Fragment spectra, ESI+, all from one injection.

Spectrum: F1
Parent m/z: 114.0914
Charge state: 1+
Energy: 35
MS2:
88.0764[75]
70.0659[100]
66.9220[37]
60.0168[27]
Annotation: Tentative composition C6H12NO+. (p = 0.68). Eluted at 15.9 min.
Fragment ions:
70.0659: C4H8N+ (loss of C2H4O)
88.0764: C4H10NO+ (loss of C2H2)

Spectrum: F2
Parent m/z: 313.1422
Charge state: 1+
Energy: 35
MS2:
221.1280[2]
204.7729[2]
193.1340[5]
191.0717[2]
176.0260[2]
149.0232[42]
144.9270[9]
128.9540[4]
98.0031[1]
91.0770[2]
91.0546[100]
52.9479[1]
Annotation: Likely Benzyl butyl phthalate, CCCCOC(=O)c1ccccc1C(=O)OCc1ccccc1 or a close isomer (C19H20O4, [M+H]+). Class: Benzene and substituted derivatives. (p = 0.85). Eluted at 16.0 min.
Fragment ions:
91.0546: C7H7+
149.0232: C8H5O3+
Candidates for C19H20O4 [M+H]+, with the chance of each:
Benzyl butyl phthalate, CCCCOC(=O)c1ccccc1C(=O)OCc1ccccc1 0.85
something else 0.15

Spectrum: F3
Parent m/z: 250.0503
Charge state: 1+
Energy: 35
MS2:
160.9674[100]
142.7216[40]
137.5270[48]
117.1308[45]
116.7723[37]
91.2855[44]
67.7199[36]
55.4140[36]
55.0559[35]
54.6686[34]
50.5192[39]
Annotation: Composition C7H17KNO4S+; not identified further. Another ion of the same compound would help confirm this. Much of the strong signal is not assigned to this ion. Eluted at 16.1 min.

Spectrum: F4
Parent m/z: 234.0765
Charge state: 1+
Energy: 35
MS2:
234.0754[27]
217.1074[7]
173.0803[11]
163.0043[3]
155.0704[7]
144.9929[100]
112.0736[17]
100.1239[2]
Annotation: [M+Na]+ of C7H17NO4S; best candidate, uncertain: C[N+](C)(CCO)CCCS(=O)(=O)[O-]. Class: Organic sulfonic acids and derivatives. (p = 0.59). Eluted at 16.1 min.
Fragment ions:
112.0736: C4H11NNaO+
144.9929: C3H6NaO3S+ (loss of C4H11NO)
234.0754: C7H17NNaO4S+ precursor
Candidates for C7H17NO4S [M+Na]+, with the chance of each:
C[N+](C)(CCO)CCCS(=O)(=O)[O-] 0.59
something else 0.41

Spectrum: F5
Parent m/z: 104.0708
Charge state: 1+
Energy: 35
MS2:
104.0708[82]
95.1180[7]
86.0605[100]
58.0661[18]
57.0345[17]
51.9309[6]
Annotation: [M+H]+ of C4H9NO2; best candidate, uncertain: 3-aminoisobutanoic acid, CC(CN)C(=O)O. (p = 0.62). Eluted at 16.1 min.
Fragment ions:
57.0345: C3H5O+ (loss of CH5NO)
58.0661: C3H8N+ (loss of CH2O2)
86.0605: C4H8NO+ (loss of H2O)
104.0708: C4H10NO2+ precursor
Candidates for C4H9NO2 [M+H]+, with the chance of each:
3-aminoisobutanoic acid, CC(CN)C(=O)O 0.62
something else 0.38

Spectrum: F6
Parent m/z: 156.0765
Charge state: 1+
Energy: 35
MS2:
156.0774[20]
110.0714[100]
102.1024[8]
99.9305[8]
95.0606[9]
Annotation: Likely formula C6H9N3O2 ([M+H]+, ion C6H10N3O2+). (p = 0.77). Eluted at 15.8 min.
Fragment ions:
95.0606: C5H7N2+ (loss of CH3NO2)
110.0714: C5H8N3+ (loss of CH2O2)
156.0774: C6H10N3O2+ precursor
Candidates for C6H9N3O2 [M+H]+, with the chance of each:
histidine, NC(Cc1c[nH]cn1)C(=O)O 0.38
3-Imidazolyl-alanine, NC(Cc1ncc[nH]1)C(=O)O 0.08
Cc1ncc(N)n1CC(=O)O (in silico) 0.05
something else 0.49

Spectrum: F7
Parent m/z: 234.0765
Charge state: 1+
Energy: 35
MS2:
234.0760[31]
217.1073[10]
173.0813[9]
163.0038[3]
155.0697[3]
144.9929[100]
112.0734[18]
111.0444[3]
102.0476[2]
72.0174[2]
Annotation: [M+Na]+ of C7H17NO4S; best candidate, uncertain: C[N+](C)(CCO)CCCS(=O)(=O)[O-]. Class: Organic sulfonic acids and derivatives. (p = 0.59). Eluted at 15.7 min.
Fragment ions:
112.0734: C4H11NNaO+
144.9929: C3H6NaO3S+ (loss of C4H11NO)
234.0760: C7H17NNaO4S+ precursor
Candidates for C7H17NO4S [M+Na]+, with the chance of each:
C[N+](C)(CCO)CCCS(=O)(=O)[O-] 0.59
something else 0.41

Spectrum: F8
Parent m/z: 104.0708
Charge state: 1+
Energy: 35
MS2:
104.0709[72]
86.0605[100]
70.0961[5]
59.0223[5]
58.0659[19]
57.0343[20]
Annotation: [M+H]+ of C4H9NO2; best candidate, uncertain: 3-aminoisobutanoic acid, CC(CN)C(=O)O. (p = 0.62). Eluted at 15.7 min.
Fragment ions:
57.0343: C3H5O+ (loss of CH5NO)
58.0659: C3H8N+ (loss of CH2O2)
86.0605: C4H8NO+ (loss of H2O)
104.0709: C4H10NO2+ precursor
Candidates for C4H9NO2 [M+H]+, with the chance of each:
3-aminoisobutanoic acid, CC(CN)C(=O)O 0.62
something else 0.38

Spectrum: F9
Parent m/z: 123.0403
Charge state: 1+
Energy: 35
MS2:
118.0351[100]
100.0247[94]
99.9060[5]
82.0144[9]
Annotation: Reads as magnesium adduct ion (MgC4H7N2O+). (p = 0.90). Eluted at 15.7 min.

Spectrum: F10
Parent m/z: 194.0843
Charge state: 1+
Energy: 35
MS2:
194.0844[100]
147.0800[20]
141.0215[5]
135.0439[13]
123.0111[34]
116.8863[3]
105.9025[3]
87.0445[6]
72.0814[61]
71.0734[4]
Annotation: Tentative composition C7H16NO3S+. (p = 0.77). Eluted at 15.7 min.
Fragment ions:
72.0814: C4H10N+
87.0445: C4H7O2+
123.0111: C3H7O3S+ (loss of C4H9N)
194.0844: C7H16NO3S+ precursor

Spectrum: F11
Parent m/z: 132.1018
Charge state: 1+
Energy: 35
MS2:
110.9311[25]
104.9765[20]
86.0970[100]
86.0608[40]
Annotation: Likely formula C6H13NO2 ([M+H]+, ion C6H14NO2+). (p = 0.83). Eluted at 15.8 min.
Fragment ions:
86.0608: C4H8NO+ (loss of C2H6O)
86.0970: C5H12N+ (loss of CH2O2)
Candidates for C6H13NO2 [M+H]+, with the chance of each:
Isoleucine, CCC(C)C(N)C(=O)O 0.11
something else 0.89

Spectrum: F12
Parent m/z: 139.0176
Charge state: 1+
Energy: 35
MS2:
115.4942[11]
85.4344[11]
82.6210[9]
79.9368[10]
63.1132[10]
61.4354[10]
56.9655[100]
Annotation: Reads as calcium adduct ion (CaC4H7N2O+). A better scan would help confirm this. (p = 0.90). Eluted at 16.0 min.

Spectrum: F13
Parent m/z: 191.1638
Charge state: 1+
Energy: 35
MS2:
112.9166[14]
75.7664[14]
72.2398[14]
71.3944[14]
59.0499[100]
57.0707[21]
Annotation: Composition C10H23O3+; not identified further. (p = 0.96). Eluted at 15.5 min.
Fragment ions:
57.0707: C4H9+
59.0499: C3H7O+
Candidates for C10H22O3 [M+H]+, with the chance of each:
1-(1-butoxypropan-2-yloxy)propan-2-ol, CCCCOCC(C)OCC(C)O 0.11
1-[2-[(2-methylpropan-2-yl)oxy]propoxy]propan-2-ol, CC(O)COCC(C)OC(C)(C)C 0.04
something else 0.85

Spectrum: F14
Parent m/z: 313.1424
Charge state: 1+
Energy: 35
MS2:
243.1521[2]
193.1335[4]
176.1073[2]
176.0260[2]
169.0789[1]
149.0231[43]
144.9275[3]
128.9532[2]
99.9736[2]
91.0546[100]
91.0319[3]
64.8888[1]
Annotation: Likely Benzyl butyl phthalate, CCCCOC(=O)c1ccccc1C(=O)OCc1ccccc1 or a close isomer (C19H20O4, [M+H]+). Class: Benzene and substituted derivatives. (p = 0.86). Eluted at 15.6 min.
Fragment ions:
91.0546: C7H7+
149.0231: C8H5O3+
Candidates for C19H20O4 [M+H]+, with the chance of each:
Benzyl butyl phthalate, CCCCOC(=O)c1ccccc1C(=O)OCc1ccccc1 0.86
something else 0.14

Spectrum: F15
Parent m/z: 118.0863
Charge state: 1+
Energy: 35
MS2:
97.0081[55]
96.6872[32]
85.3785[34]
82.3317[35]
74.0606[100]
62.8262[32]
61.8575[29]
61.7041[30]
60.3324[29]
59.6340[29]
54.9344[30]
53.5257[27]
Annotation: Composition C5H12NO2+; not identified further. Much of the strong signal is not assigned to this ion. Eluted at 15.8 min.

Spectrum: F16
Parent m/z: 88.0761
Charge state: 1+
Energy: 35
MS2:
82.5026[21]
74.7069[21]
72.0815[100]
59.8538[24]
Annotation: Composition C4H10NO+; not identified further. A better scan would help confirm this. Eluted at 16.1 min.

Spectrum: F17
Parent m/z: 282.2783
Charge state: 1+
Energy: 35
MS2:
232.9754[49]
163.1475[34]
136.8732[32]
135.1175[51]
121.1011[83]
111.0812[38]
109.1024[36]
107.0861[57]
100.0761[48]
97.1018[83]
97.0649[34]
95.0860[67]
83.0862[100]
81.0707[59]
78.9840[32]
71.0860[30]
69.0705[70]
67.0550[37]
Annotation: Likely formula C18H35NO ([M+H]+, ion C18H36NO+). (p = 0.71). Eluted at 15.8 min.
Fragment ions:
67.0550: C5H7+
69.0705: C5H9+
71.0860: C5H11+
81.0707: C6H9+
83.0862: C6H11+
95.0860: C7H11+
97.0649: C6H9O+
97.1018: C7H13+
100.0761: C5H10NO+
107.0861: C8H11+
111.0812: C7H11O+
121.1011: C9H13+
135.1175: C10H15+

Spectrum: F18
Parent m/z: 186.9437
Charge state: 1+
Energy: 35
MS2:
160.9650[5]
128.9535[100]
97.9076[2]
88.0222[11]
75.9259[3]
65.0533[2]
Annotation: Likely inorganic or metal-containing ion. (p = 0.80) The spectrum may be mixed. Eluted at 15.9 min.

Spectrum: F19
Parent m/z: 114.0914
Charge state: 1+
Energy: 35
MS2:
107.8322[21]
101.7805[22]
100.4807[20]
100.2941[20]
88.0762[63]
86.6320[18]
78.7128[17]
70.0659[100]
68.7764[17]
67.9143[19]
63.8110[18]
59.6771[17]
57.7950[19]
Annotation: Likely formula C6H11NO ([M+H]+, ion C6H12NO+). Much of the strong signal is not assigned to this ion. Eluted at 15.5 min.

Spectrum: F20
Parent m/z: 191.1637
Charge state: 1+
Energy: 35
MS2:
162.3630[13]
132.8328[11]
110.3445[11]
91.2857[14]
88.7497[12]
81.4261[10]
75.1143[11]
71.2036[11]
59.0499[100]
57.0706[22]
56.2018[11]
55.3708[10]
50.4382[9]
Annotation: Composition C10H23O3+; not identified further. (p = 0.96). Eluted at 15.9 min.
Fragment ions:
57.0706: C4H9+
59.0499: C3H7O+
Candidates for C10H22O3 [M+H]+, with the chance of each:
1-(1-butoxypropan-2-yloxy)propan-2-ol, CCCCOCC(C)OCC(C)O 0.09
CCC(C)(C)OOC(C)(CC)CO (in silico) 0.03
something else 0.88

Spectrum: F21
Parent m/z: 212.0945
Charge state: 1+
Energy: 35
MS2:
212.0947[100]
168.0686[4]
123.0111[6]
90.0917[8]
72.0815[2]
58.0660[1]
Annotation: Composition C7H18NO4S+; not identified further. Class: Organic sulfonic acids and derivatives. (p = 1.00). Eluted at 15.6 min.
Fragment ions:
58.0660: C3H8N+
72.0815: C4H10N+
90.0917: C4H12NO+
123.0111: C3H7O3S+ (loss of C4H11NO)
168.0686: C5H14NO3S+ (loss of C2H4O)
212.0947: C7H18NO4S+ precursor
Candidates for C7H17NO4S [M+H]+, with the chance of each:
C[N+](C)(CCO)CCCS(=O)(=O)[O-] 0.30
something else 0.70

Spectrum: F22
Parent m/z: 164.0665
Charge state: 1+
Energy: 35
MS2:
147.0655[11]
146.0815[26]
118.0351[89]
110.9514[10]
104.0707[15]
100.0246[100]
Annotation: Reads as magnesium adduct ion (MgC6H10N3O+). (p = 0.65). Eluted at 15.8 min.

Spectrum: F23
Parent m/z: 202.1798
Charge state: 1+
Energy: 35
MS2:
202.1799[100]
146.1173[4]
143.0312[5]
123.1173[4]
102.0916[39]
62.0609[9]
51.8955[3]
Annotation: [M+H]+ of C11H23NO2, probably 4-Hydroxy-1-(2-hydroxyethyl)-2,2,6,6-tetramethylpiperidine, CC1(C)CC(O)CC(C)(C)N1CCO. (p = 0.77) The spectrum may be mixed. Eluted at 15.7 min.
Fragment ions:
62.0609: C2H8NO+
102.0916: C5H12NO+
123.1173: C9H15+ (loss of C2H9NO2)
146.1173: C7H16NO2+ (loss of C4H8)
202.1799: C11H24NO2+ precursor
Candidates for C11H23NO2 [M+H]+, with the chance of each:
4-Hydroxy-1-(2-hydroxyethyl)-2,2,6,6-tetramethylpiperidine, CC1(C)CC(O)CC(C)(C)N1CCO 0.77
1-(2-hydroxyethyl)-2,2,5,6-tetramethylpiperidin-4-ol, CC1C(O)CC(C)(C)N(CCO)C1C 0.04
1-(2-hydroxyethyl)-2,2,5,5-tetramethylpiperidin-4-ol, CC1(C)CN(CCO)C(C)(C)CC1O 0.04
something else 0.15

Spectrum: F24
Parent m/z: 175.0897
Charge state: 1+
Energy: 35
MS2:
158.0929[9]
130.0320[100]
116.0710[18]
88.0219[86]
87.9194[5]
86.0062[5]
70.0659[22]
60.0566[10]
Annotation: [M+H]+ of C7H14N2OS; best candidate, uncertain: N,N-dimethylmorpholine-4-carbothioamide, CN(C)C(=S)N1CCOCC1. (p = 0.57). Eluted at 16.1 min.
Fragment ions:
70.0659: C4H8N+
86.0062: C3H4NS+ (loss of C4H11NO)
88.0219: C3H6NS+ (loss of C4H9NO)
130.0320: C5H8NOS+ (loss of C2H7N)
Candidates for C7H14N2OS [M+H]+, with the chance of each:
N,N-dimethylmorpholine-4-carbothioamide, CN(C)C(=S)N1CCOCC1 0.57
something else 0.43

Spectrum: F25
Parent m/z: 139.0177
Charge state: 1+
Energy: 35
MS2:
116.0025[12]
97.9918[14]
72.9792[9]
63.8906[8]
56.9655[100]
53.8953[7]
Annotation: Reads as calcium adduct ion (CaC4H7N2O+). A better scan would help confirm this. (p = 0.90). Eluted at 15.6 min.

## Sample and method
Sample origin: Mus musculus
Acquired on: Thermo Q Exactive Orbitrap
Study design: Atlas of mouse fetal tissue metabolism from mid to late gestation in normal and diabetic (Akita) pregnancy, using 13C-glucose infusion of dams. Fetal brain and heart and maternal serum were compared across embryonic days and maternal genotype.
Run details: material: maternal serum; health: normal pregnancy (euglycemic); treatment: 13C-glucose infusion of dam for 3 hours; genotype: wild type dam; time: embryonic day 15
Dataset: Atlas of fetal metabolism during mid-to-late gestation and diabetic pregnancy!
